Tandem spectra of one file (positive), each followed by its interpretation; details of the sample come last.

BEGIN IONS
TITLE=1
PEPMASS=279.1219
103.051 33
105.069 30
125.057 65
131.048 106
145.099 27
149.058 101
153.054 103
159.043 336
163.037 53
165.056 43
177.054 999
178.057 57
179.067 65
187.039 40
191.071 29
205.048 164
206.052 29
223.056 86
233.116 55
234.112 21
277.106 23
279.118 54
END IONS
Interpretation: C15H19O5+; most likely C15H18O5 as [M+H]+. No structure assigned. Confidence 0.76. Retention 212 s.
Peak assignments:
  131.048 C9H7O+ (C6H12O4 lost)
  149.058 C9H9O2+ (C6H10O3 lost)
  153.054 C8H9O3+ (C7H10O2 lost)
  159.043 C10H7O2+ (C5H12O3 lost)
  163.037 C9H7O3+ (C6H12O2 lost)
  177.054 C10H9O3+ (C5H10O2 lost)
  205.048 C11H9O4+ (C4H10O lost)
  233.116 C14H17O3+ (CH2O2 lost)
  279.118 precursor

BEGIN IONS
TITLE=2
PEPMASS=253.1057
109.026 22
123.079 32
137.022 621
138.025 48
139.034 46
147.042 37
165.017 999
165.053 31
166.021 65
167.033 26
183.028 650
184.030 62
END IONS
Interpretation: C13H17O5+; most likely C13H16O5 as [M+H]+. No structure assigned. Confidence 0.80. Retention 225 s.
Peak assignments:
  137.022 C7H5O3+ (C6H12O2 lost)
  165.017 C8H5O4+ (C5H12O lost)
  183.028 C8H7O5+ (C5H10 lost)

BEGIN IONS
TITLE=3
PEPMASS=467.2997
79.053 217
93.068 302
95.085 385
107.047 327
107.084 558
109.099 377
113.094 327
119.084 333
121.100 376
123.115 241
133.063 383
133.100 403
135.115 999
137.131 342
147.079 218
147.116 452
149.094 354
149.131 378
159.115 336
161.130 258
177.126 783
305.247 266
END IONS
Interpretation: Precursor loses C6H10O5 to 305.247. Tentative formulas, best first: C26H43O7+ (score 0.88, explains 100%); C27H39N4O3+ (score 0.09, explains 100%). The first would be C26H42O7 as [M+H]+. Assuming C26H43O7+: fragments: 305.247 C20H33O2+, 177.126 C12H17O+, 161.130 C12H17+, 159.115 C12H15+, 149.131 C11H17+, 149.094 C10H13O+, 147.116 C11H15+, 147.079 C10H11O+, 137.131 C10H17+, 135.115 C10H15+, 133.100 C10H13+, 133.063 C9H9O+, 123.115 C9H15+, 121.100 C9H13+, 119.084 C9H11+, 113.094 C7H13O+, 109.099 C8H13+, 107.084 C8H11+, 107.047 C7H7O+, 95.085 C7H11+, 93.068 C7H9+, 79.053 C6H7+. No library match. Retention 257 s.

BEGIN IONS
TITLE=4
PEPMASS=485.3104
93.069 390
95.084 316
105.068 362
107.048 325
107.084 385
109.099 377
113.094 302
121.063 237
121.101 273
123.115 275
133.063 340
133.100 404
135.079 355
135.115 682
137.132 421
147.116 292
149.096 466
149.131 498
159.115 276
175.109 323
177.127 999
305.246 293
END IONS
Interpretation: Ion formula probably C26H45O8+. Confidence 0.70. Retention 257 s.
Peak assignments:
  93.069 C7H9+
  95.084 C7H11+
  105.068 C8H9+
  107.048 C7H7O+
  107.084 C8H11+
  109.099 C8H13+
  113.094 C7H13O+
  121.063 C8H9O+
  121.101 C9H13+
  123.115 C9H15+
  133.063 C9H9O+
  133.100 C10H13+
  135.079 C9H11O+
  135.115 C10H15+
  137.132 C10H17+
  147.116 C11H15+
  149.096 C10H13O+
  149.131 C11H17+
  159.115 C12H15+
  175.109 C12H15O+
  177.127 C12H17O+
  305.246 C20H33O2+ (C6H12O6 lost)

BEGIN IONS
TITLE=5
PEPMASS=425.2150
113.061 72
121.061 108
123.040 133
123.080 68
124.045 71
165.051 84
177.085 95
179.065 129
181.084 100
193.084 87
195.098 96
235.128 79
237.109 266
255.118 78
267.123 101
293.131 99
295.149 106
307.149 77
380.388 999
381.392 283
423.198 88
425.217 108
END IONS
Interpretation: C20H34NaO8+; most likely C20H34O8 as [M+Na]+. No structure assigned. Some main peaks are unassigned, so the spectrum may be mixed. Retention 357 s.

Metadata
Organism: ChrysosporiumMerdarium
Acquired on: impact HD
Preparation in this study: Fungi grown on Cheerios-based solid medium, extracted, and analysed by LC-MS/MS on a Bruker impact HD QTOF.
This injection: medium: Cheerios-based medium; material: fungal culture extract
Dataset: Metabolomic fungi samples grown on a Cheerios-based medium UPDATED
